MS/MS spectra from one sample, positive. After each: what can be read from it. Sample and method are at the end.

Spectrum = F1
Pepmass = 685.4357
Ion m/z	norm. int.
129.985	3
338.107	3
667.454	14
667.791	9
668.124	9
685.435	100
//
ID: Ion formula probably C42H63NaO4P+. Another ion of the same compound would help confirm this. RT 682 s.

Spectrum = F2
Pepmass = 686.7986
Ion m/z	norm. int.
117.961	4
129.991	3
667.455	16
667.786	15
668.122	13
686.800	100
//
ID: Likely inorganic or metal-containing ion. A better scan would help confirm this. RT 683 s.

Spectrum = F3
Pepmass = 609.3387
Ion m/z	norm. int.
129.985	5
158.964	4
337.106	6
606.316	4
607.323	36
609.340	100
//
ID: Ion formula probably C34H50NaO8+. A better scan would help confirm this. RT 688 s.

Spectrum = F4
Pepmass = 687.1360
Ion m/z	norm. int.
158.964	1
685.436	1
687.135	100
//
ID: Likely inorganic or metal-containing ion. A better scan would help confirm this. RT 696 s.

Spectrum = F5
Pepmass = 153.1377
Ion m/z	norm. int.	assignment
96.080	11	C6H10N+
125.108	3	C7H13N2+
153.137	100	C9H17N2+ precursor
//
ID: The ion is C9H17N2+. RT 723 s.

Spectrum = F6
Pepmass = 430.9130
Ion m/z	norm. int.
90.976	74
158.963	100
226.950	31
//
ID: Likely inorganic or metal-containing ion. RT 729 s.

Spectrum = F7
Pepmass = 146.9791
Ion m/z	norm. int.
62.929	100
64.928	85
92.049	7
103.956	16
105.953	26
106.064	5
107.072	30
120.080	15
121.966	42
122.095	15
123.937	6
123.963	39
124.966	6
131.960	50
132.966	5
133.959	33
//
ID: Likely inorganic or metal-containing ion. RT 730 s.

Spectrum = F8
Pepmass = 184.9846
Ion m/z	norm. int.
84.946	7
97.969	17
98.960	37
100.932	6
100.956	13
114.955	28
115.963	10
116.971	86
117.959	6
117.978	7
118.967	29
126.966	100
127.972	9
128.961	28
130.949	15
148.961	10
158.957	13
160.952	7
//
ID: Likely inorganic or metal-containing ion. RT 733 s.

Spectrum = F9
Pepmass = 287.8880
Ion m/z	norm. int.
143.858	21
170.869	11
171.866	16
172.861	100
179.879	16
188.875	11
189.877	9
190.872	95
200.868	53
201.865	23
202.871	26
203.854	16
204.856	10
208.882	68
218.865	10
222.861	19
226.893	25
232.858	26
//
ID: Likely inorganic or metal-containing ion. RT 741 s.

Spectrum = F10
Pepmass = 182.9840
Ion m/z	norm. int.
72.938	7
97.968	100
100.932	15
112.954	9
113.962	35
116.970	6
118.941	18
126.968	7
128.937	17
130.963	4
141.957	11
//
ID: Likely inorganic or metal-containing ion. RT 744 s.

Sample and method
Species: Homo sapiens
Acquired on: maXis
Study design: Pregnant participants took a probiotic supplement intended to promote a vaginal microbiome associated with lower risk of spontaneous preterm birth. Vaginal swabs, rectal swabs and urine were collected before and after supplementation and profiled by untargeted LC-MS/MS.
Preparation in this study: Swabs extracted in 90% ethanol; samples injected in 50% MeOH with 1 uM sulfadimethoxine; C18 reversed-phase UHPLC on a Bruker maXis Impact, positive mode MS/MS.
Material: vaginal swab
Treatment: before probiotic supplement
Method: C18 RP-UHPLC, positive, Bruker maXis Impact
Clinical group: pregnant
Dataset: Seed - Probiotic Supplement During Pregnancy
